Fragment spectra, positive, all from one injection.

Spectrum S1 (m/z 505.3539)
m/z 95.086 (0.218) (C7H11+)
m/z 107.085 (0.214) (C8H11+)
m/z 119.086 (0.208) (C9H11+)
m/z 145.101 (0.300) (C11H13+)
m/z 147.117 (0.218) (C11H15+)
m/z 159.117 (0.250) (C12H15+)
m/z 173.133 (0.319) (C13H17+)
m/z 175.148 (0.269) (C13H19+)
m/z 177.164 (0.286) (C13H21+)
m/z 185.132 (0.234) (C14H17+)
m/z 187.148 (0.558) (C14H19+)
m/z 189.164 (0.245) (C14H21+)
m/z 199.148 (0.243) (C15H19+)
m/z 201.164 (0.315) (C15H21+)
m/z 203.143 (0.266) (C14H19O+)
m/z 205.159 (1.000) (C14H21O+)
m/z 219.174 (0.231) (C15H23O+)
m/z 451.321 (0.205) (C30H43O3+)
Interpretation: [M+H]+ of C30H48O6; a weak lead is Arjungenin, CC1(C)CCC2(C(=O)O)CCC3(C)C(=CCC4C5(C)CC(O)C(O)C(C)(CO)C5CCC43C)C2C1O or something close to it. Class: Prenol lipids. RT = 3.5 min.
Chance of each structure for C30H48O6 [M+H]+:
  Myrianthic acid, CC1CCC2(C(=O)O)CCC3(C)C(=CCC4C5(C)CC(O)C(O)C(C)(CO)C5CCC43C)C2C1(C)O (15%)
  Arjungenin, CC1(C)CCC2(C(=O)O)CCC3(C)C(=CCC4C5(C)CC(O)C(O)C(C)(CO)C5CCC43C)C2C1O (10%)
  1,2,3,19-Tetrahydroxyurs-12-en-28-oic acid, CC1CCC2(C(=O)O)CCC3(C)C(=CCC4C5(C)C(O)C(O)C(O)C(C)(C)C5CCC43C)C2C1(C)O (4%)
  something else (71%)

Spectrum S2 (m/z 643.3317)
m/z 83.086 (0.073) (C6H11+)
m/z 124.076 (0.046) (C7H10NO+)
m/z 126.091 (0.133) (C7H12NO+)
m/z 164.071 (0.044) (C9H10NO2+)
m/z 166.086 (0.073) (C9H12NO2+)
m/z 180.102 (0.485) (C10H14NO2+)
m/z 210.113 (0.252) (C11H16NO3+)
m/z 303.170 (1.000) (C17H23N2O3+)
m/z 304.173 (0.086)
m/z 305.185 (0.047) (C17H25N2O3+)
m/z 319.165 (0.040)
m/z 335.196 (0.124)
m/z 400.223 (0.054) (C22H30N3O4+)
m/z 416.194 (0.044)
m/z 433.197 (0.051) (C22H29N2O7+)
m/z 482.228 (0.041)
m/z 500.238 (0.077)
m/z 518.248 (0.060)
Interpretation: Best ion formula, uncertain: C28H47N6O11+. This spectrum alone may not be enough to confirm it. RT = 3.5 min

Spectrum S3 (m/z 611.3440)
m/z 126.091 (0.076) (C7H12NO+)
m/z 164.071 (0.087) (C9H10NO2+)
m/z 166.086 (0.135) (C9H12NO2+)
m/z 168.102 (0.072) (C9H14NO2+)
m/z 180.102 (1.000) (C10H14NO2+)
m/z 181.105 (0.145)
m/z 182.081 (0.066) (C9H12NO3+)
m/z 259.144 (0.126) (C15H19N2O2+)
m/z 287.138 (0.321) (C16H19N2O3+)
m/z 288.145 (0.102) (C13H22NO6+)
m/z 299.174 (0.069) (C18H23N2O2+)
m/z 301.154 (0.069) (C17H21N2O3+)
m/z 303.170 (0.649) (C17H23N2O3+)
m/z 304.173 (0.125)
m/z 319.165 (0.345) (C17H23N2O4+)
m/z 361.176 (0.218) (C19H25N2O5+)
m/z 468.249 (0.061) (C26H34N3O5+)
m/z 486.260 (0.326) (C26H36N3O6+)
Interpretation: Likely formula C33H46N4O7 ([M+H]+, ion C33H47N4O7+). Class: Tetrapyrroles and derivatives. RT = 3.5 min

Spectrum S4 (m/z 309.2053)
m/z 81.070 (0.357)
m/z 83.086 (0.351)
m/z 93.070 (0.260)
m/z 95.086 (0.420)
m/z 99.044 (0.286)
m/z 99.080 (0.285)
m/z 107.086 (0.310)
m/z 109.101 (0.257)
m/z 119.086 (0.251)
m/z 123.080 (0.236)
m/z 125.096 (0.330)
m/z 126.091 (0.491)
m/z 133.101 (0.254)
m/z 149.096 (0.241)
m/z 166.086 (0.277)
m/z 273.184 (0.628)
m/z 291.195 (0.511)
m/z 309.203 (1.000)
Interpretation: Precursor loses H2O to 291.195, 2 H2O to 273.184. Low-mass fragments fit 119.086 C9H11+, 109.101 C8H13+, 107.086 C8H11+, 95.086 C7H11+, 93.070 C7H9+, 83.086 C6H11+, 81.070 C6H9+. No formula scored well. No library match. RT = 3.8 min

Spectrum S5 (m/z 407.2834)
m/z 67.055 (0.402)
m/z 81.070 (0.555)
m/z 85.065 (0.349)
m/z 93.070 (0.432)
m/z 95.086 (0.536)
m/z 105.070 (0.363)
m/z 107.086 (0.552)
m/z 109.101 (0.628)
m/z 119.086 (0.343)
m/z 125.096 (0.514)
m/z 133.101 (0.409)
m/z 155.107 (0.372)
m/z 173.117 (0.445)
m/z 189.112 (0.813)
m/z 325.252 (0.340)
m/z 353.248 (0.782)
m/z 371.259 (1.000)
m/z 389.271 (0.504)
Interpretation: Low-mass fragments fit 119.086 C9H11+, 109.101 C8H13+, 107.086 C8H11+, 105.070 C8H9+, 95.086 C7H11+, 93.070 C7H9+, 81.070 C6H9+, 67.055 C5H7+. No formula scored well. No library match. RT = 4.0 min

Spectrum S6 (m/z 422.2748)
m/z 55.055 (0.093) (C4H7+)
m/z 67.055 (0.077) (C5H7+)
m/z 79.054 (0.058) (C6H7+)
m/z 81.070 (0.076) (C6H9+)
m/z 83.086 (0.137) (C6H11+)
m/z 97.101 (0.438) (C7H13+)
m/z 107.086 (0.151) (C8H11+)
m/z 125.096 (0.779) (C8H13O+)
m/z 135.080 (0.064) (C9H11O+)
m/z 143.107 (0.133) (C8H15O2+)
m/z 153.091 (0.123) (C9H13O2+)
m/z 171.102 (0.192) (C9H15O3+)
m/z 189.112 (1.000) (C9H17O4+)
m/z 227.128 (0.194) (C12H19O4+)
m/z 245.138 (0.083) (C12H21O5+)
m/z 313.200 (0.061) (C17H29O5+)
m/z 369.227 (0.292) (C20H33O6+)
m/z 387.238 (0.575) (C20H35O7+)
Interpretation: Best ion formula, uncertain: C20H40NO8+. RT = 4.1 min

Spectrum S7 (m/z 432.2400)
m/z 81.070 (0.269) (C6H9+)
m/z 83.086 (0.271) (C6H11+)
m/z 93.070 (0.216) (C7H9+)
m/z 95.086 (0.233) (C7H11+)
m/z 99.080 (0.222) (C6H11O+)
m/z 107.085 (0.354) (C8H11+)
m/z 109.101 (0.224) (C8H13+)
m/z 125.096 (0.400) (C8H13O+)
m/z 139.112 (0.313) (C9H15O+)
m/z 146.027 (1.000) (C5H8NO2S+)
m/z 151.112 (0.220) (C10H15O+)
m/z 170.117 (0.626) (C9H16NO2+)
m/z 180.102 (0.222) (C10H14NO2+)
m/z 227.128 (0.246) (C12H19O4+)
m/z 242.121 (0.585) (C12H20NO2S+)
m/z 293.210 (0.812) (C18H29O3+)
m/z 300.126 (0.502) (C14H22NO4S+)
m/z 414.230 (0.489) (C21H36NO5S+)
Interpretation: Best ion formula, uncertain: C21H38NO6S+. RT = 3.6 min

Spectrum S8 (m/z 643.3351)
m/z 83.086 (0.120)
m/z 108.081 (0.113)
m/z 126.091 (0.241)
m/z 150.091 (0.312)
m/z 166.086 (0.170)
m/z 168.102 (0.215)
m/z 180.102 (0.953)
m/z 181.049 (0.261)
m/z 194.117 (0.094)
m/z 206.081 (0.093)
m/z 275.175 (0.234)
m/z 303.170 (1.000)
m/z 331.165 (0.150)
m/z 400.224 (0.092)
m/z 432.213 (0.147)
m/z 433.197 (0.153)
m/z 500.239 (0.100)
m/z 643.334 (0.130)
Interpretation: Low-mass fragments fit 108.081 C7H10N+, 83.086 C6H11+. No formula scored well. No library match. RT = 3.7 min

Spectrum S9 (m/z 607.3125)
m/z 124.076 (0.089) (C7H10NO+)
m/z 164.071 (0.038)
m/z 166.086 (0.035)
m/z 180.102 (1.000) (C10H14NO2+)
m/z 181.105 (0.045)
m/z 182.081 (0.028)
m/z 257.129 (0.036)
m/z 287.138 (0.064) (C16H19N2O3+)
m/z 301.154 (0.646) (C17H21N2O3+)
m/z 302.157 (0.058)
m/z 303.169 (0.332) (C17H23N2O3+)
m/z 304.173 (0.025)
m/z 315.133 (0.088) (C17H19N2O4+)
m/z 317.149 (0.284) (C17H21N2O4+)
m/z 464.219 (0.024)
m/z 482.228 (0.051) (C26H32N3O6+)
m/z 484.243 (0.024)
m/z 607.309 (0.024) (precursor)
Interpretation: Likely formula C33H42N4O7 ([M+H]+, ion C33H43N4O7+). Class: Tetrapyrroles and derivatives. RT = 3.5 min

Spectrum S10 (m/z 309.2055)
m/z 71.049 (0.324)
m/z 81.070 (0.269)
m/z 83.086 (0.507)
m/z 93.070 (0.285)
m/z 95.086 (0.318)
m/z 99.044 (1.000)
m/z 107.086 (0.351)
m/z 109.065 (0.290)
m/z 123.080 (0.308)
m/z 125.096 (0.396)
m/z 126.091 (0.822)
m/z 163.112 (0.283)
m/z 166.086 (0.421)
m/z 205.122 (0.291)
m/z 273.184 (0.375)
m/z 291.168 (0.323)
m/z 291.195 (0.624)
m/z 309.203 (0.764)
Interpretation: Precursor loses H2O to 291.195, 2 H2O to 273.184. Low-mass fragments fit 107.086 C8H11+, 95.086 C7H11+, 93.070 C7H9+, 83.086 C6H11+, 81.070 C6H9+. No formula scored well. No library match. RT = 3.6 min

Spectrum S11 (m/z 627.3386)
m/z 55.055 (0.116) (C4H7+)
m/z 83.086 (0.244) (C6H11+)
m/z 126.091 (0.789) (C7H12NO+)
m/z 150.091 (0.171) (C9H12NO+)
m/z 166.086 (0.730) (C9H12NO2+)
m/z 168.102 (0.097) (C9H14NO2+)
m/z 180.102 (0.209) (C10H14NO2+)
m/z 184.097 (0.794) (C9H14NO3+)
m/z 275.175 (0.078) (C16H23N2O2+)
m/z 291.170 (0.585) (C16H23N2O3+)
m/z 303.169 (0.127) (C17H23N2O3+)
m/z 309.180 (0.217) (C16H25N2O4+)
m/z 359.160 (0.139) (C19H23N2O5+)
m/z 377.171 (1.000) (C19H25N2O6+)
m/z 378.174 (0.082)
m/z 466.233 (0.132) (C26H32N3O5+)
m/z 484.244 (0.129) (C26H34N3O6+)
m/z 502.255 (0.373) (C26H36N3O7+)
Interpretation: Likely formula C33H46N4O8 ([M+H]+, ion C33H47N4O8+). Class: Tetrapyrroles and derivatives. RT = 3.6 min

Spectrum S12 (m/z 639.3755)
m/z 55.055 (0.044) (C4H7+)
m/z 83.086 (0.089) (C6H11+)
m/z 126.091 (0.080) (C7H12NO+)
m/z 180.102 (0.110) (C10H14NO2+)
m/z 231.113 (0.069) (C13H15N2O2+)
m/z 285.159 (0.078) (C17H21N2O2+)
m/z 289.154 (0.062) (C16H21N2O3+)
m/z 301.154 (0.359) (C17H21N2O3+)
m/z 303.169 (0.036)
m/z 329.149 (0.121) (C18H21N2O4+)
m/z 343.165 (0.363) (C19H23N2O4+)
m/z 344.173 (0.924)
m/z 345.177 (0.070)
m/z 408.228 (0.038)
m/z 468.249 (1.000) (C26H34N3O5+)
m/z 469.254 (0.118)
m/z 593.334 (0.667) (C33H45N4O6+)
m/z 594.338 (0.078)
Interpretation: Best ion formula, uncertain: C35H51N4O7+. Class: Tetrapyrroles and derivatives. RT = 3.4 min

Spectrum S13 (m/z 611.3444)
m/z 126.091 (0.049) (C7H12NO+)
m/z 164.071 (0.037)
m/z 166.086 (0.062) (C9H12NO2+)
m/z 168.102 (0.045) (C9H14NO2+)
m/z 180.102 (0.508) (C10H14NO2+)
m/z 181.105 (0.040)
m/z 196.097 (0.115) (C10H14NO3+)
m/z 259.144 (0.050) (C15H19N2O2+)
m/z 287.138 (0.127) (C16H19N2O3+)
m/z 288.145 (0.045)
m/z 301.154 (0.035)
m/z 303.170 (1.000) (C17H23N2O3+)
m/z 304.173 (0.079)
m/z 319.165 (0.063) (C17H23N2O4+)
m/z 344.174 (0.044) (C22H22N3O+)
m/z 361.176 (0.096) (C19H25N2O5+)
m/z 468.249 (0.040)
m/z 486.259 (0.124) (C26H36N3O6+)
Interpretation: Likely formula C33H46N4O7 ([M+H]+, ion C33H47N4O7+). Class: Tetrapyrroles and derivatives. RT = 3.7 min

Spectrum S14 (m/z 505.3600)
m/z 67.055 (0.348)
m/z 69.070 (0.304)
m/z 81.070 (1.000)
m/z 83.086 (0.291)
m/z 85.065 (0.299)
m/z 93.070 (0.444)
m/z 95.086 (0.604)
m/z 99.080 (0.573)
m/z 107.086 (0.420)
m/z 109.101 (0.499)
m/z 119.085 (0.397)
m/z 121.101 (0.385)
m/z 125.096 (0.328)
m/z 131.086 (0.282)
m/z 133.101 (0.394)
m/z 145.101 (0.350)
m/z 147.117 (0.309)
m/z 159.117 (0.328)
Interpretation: Low-mass fragments fit 159.117 C12H15+, 147.117 C11H15+, 145.101 C11H13+, 131.086 C10H11+, 119.085 C9H11+, 109.101 C8H13+, 107.086 C8H11+, 95.086 C7H11+, 93.070 C7H9+, 83.086 C6H11+, 81.070 C6H9+, 69.070 C5H9+, 67.055 C5H7+. No formula scored well. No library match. RT = 4.2 min

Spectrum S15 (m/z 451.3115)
m/z 67.055 (0.381) (C5H7+)
m/z 69.070 (0.380) (C5H9+)
m/z 81.070 (1.000) (C6H9+)
m/z 85.065 (0.414) (C5H9O+)
m/z 93.070 (0.647) (C7H9+)
m/z 95.086 (0.764) (C7H11+)
m/z 99.080 (0.511) (C6H11O+)
m/z 105.070 (0.431) (C8H9+)
m/z 107.086 (0.488) (C8H11+)
m/z 109.101 (0.800) (C8H13+)
m/z 119.086 (0.473) (C9H11+)
m/z 121.101 (0.405)
m/z 133.101 (0.673)
m/z 135.117 (0.506)
m/z 137.060 (0.449) (C8H9O2+)
m/z 145.101 (0.415) (C11H13+)
m/z 147.117 (0.388) (C11H15+)
m/z 159.117 (0.368) (C12H15+)
Interpretation: Best ion formula, uncertain: C23H44N2NaO5+. This ion alone may not settle the call. RT = 4.1 min

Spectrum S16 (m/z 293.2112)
m/z 67.055 (0.121) (C5H7+)
m/z 71.086 (0.291) (C5H11+)
m/z 81.070 (0.159) (C6H9+)
m/z 93.070 (0.159) (C7H9+)
m/z 95.086 (0.197) (C7H11+)
m/z 99.080 (0.293) (C6H11O+)
m/z 105.070 (0.139) (C8H9+)
m/z 107.086 (0.150) (C8H11+)
m/z 108.081 (0.297)
m/z 109.101 (0.120) (C8H13+)
m/z 119.086 (0.147) (C9H11+)
m/z 123.080 (0.219) (C8H11O+)
m/z 133.101 (0.116)
m/z 150.091 (0.162)
m/z 151.112 (0.219) (C10H15O+)
m/z 168.102 (1.000)
m/z 275.200 (0.217) (C18H27O2+)
m/z 293.212 (0.164) (precursor)
Interpretation: Composition C18H29O3+; not identified further. RT = 3.5 min

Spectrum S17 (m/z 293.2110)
m/z 67.055 (0.160) (C5H7+)
m/z 81.070 (0.240) (C6H9+)
m/z 93.070 (0.208) (C7H9+)
m/z 95.049 (0.348) (C6H7O+)
m/z 95.086 (0.323) (C7H11+)
m/z 105.070 (0.188) (C8H9+)
m/z 107.086 (0.234) (C8H11+)
m/z 108.081 (0.310)
m/z 109.101 (0.178) (C8H13+)
m/z 119.085 (0.169) (C9H11+)
m/z 145.101 (0.162) (C11H13+)
m/z 147.117 (0.169) (C11H15+)
m/z 149.096 (0.179) (C10H13O+)
m/z 151.112 (0.464) (C10H15O+)
m/z 168.102 (1.000)
m/z 232.128 (0.218)
m/z 275.200 (0.333) (C18H27O2+)
m/z 293.210 (0.821) (precursor)
Interpretation: Composition C18H29O3+; not identified further. Class: Fatty Acyls. RT = 4.1 min

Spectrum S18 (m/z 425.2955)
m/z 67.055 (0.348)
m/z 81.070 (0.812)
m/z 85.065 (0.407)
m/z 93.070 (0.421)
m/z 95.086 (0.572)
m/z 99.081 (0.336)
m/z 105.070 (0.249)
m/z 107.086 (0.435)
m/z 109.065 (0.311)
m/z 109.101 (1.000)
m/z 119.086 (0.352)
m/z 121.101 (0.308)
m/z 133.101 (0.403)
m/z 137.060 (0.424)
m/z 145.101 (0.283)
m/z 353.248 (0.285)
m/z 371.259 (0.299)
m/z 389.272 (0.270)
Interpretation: Low-mass fragments fit 145.101 C11H13+, 119.086 C9H11+, 109.101 C8H13+, 107.086 C8H11+, 105.070 C8H9+, 95.086 C7H11+, 93.070 C7H9+, 81.070 C6H9+, 67.055 C5H7+. Tentative formulas, best first: C22H41N4O2S+ 0.08. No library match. RT = 3.9 min

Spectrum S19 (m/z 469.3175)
m/z 67.055 (0.358) (C5H7+)
m/z 81.070 (1.000) (C6H9+)
m/z 85.065 (0.369) (C5H9O+)
m/z 93.070 (0.511) (C7H9+)
m/z 95.086 (0.753) (C7H11+)
m/z 99.080 (0.677) (C6H11O+)
m/z 105.070 (0.406) (C8H9+)
m/z 107.086 (0.535) (C8H11+)
m/z 109.101 (0.397) (C8H13+)
m/z 119.085 (0.434) (C9H11+)
m/z 121.101 (0.437)
m/z 133.101 (0.622)
m/z 135.117 (0.380)
m/z 145.101 (0.389) (C11H13+)
m/z 147.117 (0.432) (C11H15+)
m/z 149.096 (0.360) (C10H13O+)
m/z 159.117 (0.383) (C12H15+)
m/z 343.238 (0.531)
Interpretation: Best ion formula, uncertain: C26H45O7+. This ion alone may not settle the call. RT = 4.2 min

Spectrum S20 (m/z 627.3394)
m/z 83.086 (0.142) (C6H11+)
m/z 124.076 (0.167) (C7H10NO+)
m/z 126.091 (0.246) (C7H12NO+)
m/z 164.071 (0.170) (C9H10NO2+)
m/z 166.086 (0.410) (C9H12NO2+)
m/z 168.102 (0.149) (C9H14NO2+)
m/z 180.102 (0.838) (C10H14NO2+)
m/z 182.081 (0.123) (C9H12NO3+)
m/z 184.097 (0.125) (C9H14NO3+)
m/z 291.169 (0.120) (C16H23N2O3+)
m/z 301.154 (0.267) (C17H21N2O3+)
m/z 303.170 (0.480) (C17H23N2O3+)
m/z 319.165 (0.135) (C17H23N2O4+)
m/z 359.161 (0.228) (C19H23N2O5+)
m/z 377.171 (1.000) (C19H25N2O6+)
m/z 466.234 (0.239) (C26H32N3O5+)
m/z 484.245 (0.198)
m/z 502.255 (0.455)
Interpretation: Likely formula C33H46N4O8 ([M+H]+, ion C33H47N4O8+). Class: Tetrapyrroles and derivatives. RT = 3.5 min

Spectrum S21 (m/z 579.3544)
m/z 55.055 (0.053) (C4H7+)
m/z 83.086 (0.083) (C6H11+)
m/z 84.081 (0.033)
m/z 86.096 (0.036)
m/z 126.091 (0.098) (C7H12NO+)
m/z 180.102 (0.146) (C10H14NO2+)
m/z 225.139 (0.066) (C15H17N2+)
m/z 271.144 (0.071) (C16H19N2O2+)
m/z 272.152 (0.247) (C16H20N2O2+•)
m/z 283.143 (0.048) (C17H19N2O2+)
m/z 297.159 (0.389) (C18H21N2O2+)
m/z 298.167 (1.000) (C15H24NO5+)
m/z 299.171 (0.132)
m/z 422.244 (0.450) (C25H32N3O3+)
m/z 423.250 (0.105)
m/z 547.328 (0.534) (C32H43N4O4+)
m/z 548.331 (0.073)
m/z 579.355 (0.130) (precursor)
Interpretation: Best ion formula, uncertain: C33H47N4O5+. RT = 3.5 min

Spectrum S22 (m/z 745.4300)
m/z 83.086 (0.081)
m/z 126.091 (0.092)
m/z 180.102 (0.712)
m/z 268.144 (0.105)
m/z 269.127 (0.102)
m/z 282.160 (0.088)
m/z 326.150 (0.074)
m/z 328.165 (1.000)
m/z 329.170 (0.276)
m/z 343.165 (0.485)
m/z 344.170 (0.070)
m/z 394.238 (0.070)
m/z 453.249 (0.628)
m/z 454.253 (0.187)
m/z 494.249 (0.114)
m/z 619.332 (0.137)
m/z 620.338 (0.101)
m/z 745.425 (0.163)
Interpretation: Low-mass fragments fit 83.086 C6H11+. No formula scored well. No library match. RT = 3.6 min

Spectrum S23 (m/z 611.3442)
m/z 108.081 (0.135) (C7H10N+)
m/z 126.091 (0.050) (C7H12NO+)
m/z 150.091 (0.343) (C9H12NO+)
m/z 168.102 (1.000) (C9H14NO2+)
m/z 169.105 (0.028)
m/z 180.102 (0.050) (C10H14NO2+)
m/z 233.165 (0.035)
m/z 275.175 (0.200) (C16H23N2O2+)
m/z 293.186 (0.537) (C16H25N2O3+)
m/z 294.189 (0.029)
m/z 303.170 (0.155) (C17H23N2O3+)
Interpretation: Best ion formula, uncertain: C33H47N4O7+. Class: Tetrapyrroles and derivatives. RT = 3.9 min

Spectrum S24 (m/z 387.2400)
m/z 55.055 (0.235) (C4H7+)
m/z 67.055 (0.176) (C5H7+)
m/z 79.054 (0.132) (C6H7+)
m/z 81.070 (0.238) (C6H9+)
m/z 83.086 (0.273) (C6H11+)
m/z 93.070 (0.153) (C7H9+)
m/z 95.086 (0.182) (C7H11+)
m/z 97.101 (0.711) (C7H13+)
m/z 107.086 (0.282) (C8H11+)
m/z 121.101 (0.116)
m/z 125.096 (1.000) (C8H13O+)
m/z 135.081 (0.104) (C9H11O+)
m/z 143.107 (0.131) (C8H15O2+)
m/z 153.091 (0.187) (C9H13O2+)
m/z 171.102 (0.163) (C9H15O3+)
m/z 189.112 (0.992) (C9H17O4+)
m/z 333.206 (0.116) (C20H29O4+)
m/z 387.240 (0.137) (precursor)
Interpretation: Best ion formula, uncertain: C20H35O7+. RT = 4.0 min

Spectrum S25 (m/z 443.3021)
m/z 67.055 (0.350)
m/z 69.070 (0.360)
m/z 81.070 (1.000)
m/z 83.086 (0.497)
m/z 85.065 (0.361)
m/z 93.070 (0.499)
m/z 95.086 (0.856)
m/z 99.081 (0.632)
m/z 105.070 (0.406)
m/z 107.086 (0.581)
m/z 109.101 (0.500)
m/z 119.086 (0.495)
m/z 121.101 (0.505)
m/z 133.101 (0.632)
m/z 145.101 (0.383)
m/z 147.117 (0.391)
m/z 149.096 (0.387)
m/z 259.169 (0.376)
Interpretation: Low-mass fragments fit 147.117 C11H15+, 145.101 C11H13+, 119.086 C9H11+, 109.101 C8H13+, 107.086 C8H11+, 105.070 C8H9+, 95.086 C7H11+, 93.070 C7H9+, 83.086 C6H11+, 81.070 C6H9+, 69.070 C5H9+, 67.055 C5H7+. No formula scored well. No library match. RT = 4.0 min

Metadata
Species: Homo sapiens
Mass spectrometer: Q Exactive
Study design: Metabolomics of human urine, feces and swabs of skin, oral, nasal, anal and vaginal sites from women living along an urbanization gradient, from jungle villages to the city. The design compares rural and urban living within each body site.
Extract: ethanol-water (9:1)
Clinical group: healthy
Method: C18 positive ESI, Q Exactive
Material: feces
Project: Amerindians UrbanizationGradient
